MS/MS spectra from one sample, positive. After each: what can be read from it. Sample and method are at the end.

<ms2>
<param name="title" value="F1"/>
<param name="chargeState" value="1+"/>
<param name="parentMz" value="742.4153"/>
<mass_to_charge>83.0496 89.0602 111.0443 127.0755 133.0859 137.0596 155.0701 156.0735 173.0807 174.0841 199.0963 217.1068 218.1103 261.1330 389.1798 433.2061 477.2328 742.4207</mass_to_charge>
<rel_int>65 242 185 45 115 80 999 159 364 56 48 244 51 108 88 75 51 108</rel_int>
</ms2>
Best ion formula, uncertain: C40H57N5NaO7+. This spectrum alone may not be enough to confirm it. Estimated probability 0.55. Elutes at 260 s.
Assigned peaks: 83.0496: C5H7O+ | 111.0443: C6H7O2+ | 127.0755: C7H11O2+ | 137.0596: C8H9O2+ | 742.4207: C40H57N5NaO7+ (precursor)
Possible structures for C40H57N5O7 [M+Na]+ (probability): 26% Carfilzomib, CC(C)CC(NC(=O)C(CCc1ccccc1)NC(=O)CN1CCOCC1)C(=O)NC(Cc1ccccc1)C(=O)NC(CC(C)C)C(=O)C1(C)CO1 | 74% other

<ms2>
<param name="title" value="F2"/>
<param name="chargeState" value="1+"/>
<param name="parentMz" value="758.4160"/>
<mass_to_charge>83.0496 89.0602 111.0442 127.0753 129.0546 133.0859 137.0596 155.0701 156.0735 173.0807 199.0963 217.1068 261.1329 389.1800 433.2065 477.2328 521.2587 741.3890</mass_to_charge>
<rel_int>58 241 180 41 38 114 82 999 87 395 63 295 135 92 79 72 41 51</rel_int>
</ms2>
Best ion formula, uncertain: C34H64NO17+. Estimated probability 0.60. Elutes at 260 s.
Assigned peaks: 83.0496: C5H7O+ | 89.0602: C4H9O2+ | 111.0442: C6H7O2+ | 127.0753: C7H11O2+ | 137.0596: C8H9O2+ | 199.0963: C10H15O4+ | 217.1068: C10H17O5+ | 261.1329: C12H21O6+ | 389.1800: C18H29O9+ | 433.2065: C20H33O10+ | 477.2328: C22H37O11+ | 521.2587: C24H41O12+ | 741.3890: C34H61O17+

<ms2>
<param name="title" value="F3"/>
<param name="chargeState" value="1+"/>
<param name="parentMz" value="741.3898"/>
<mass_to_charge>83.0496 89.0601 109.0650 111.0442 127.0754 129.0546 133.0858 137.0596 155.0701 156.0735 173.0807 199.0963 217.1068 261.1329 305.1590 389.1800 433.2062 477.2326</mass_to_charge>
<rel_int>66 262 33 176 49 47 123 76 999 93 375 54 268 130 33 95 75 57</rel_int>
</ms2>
Low-mass fragments fit 89.0601 C4H9O2+. Often a marker: 89.0601 (polyethylene glycol unit); isomers are possible. Candidate ion formulas, none certain: C34H61O17+, score 0.25. Elutes at 260 s.

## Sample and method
Source: Homo sapiens
MS platform: Q Exactive
Preparation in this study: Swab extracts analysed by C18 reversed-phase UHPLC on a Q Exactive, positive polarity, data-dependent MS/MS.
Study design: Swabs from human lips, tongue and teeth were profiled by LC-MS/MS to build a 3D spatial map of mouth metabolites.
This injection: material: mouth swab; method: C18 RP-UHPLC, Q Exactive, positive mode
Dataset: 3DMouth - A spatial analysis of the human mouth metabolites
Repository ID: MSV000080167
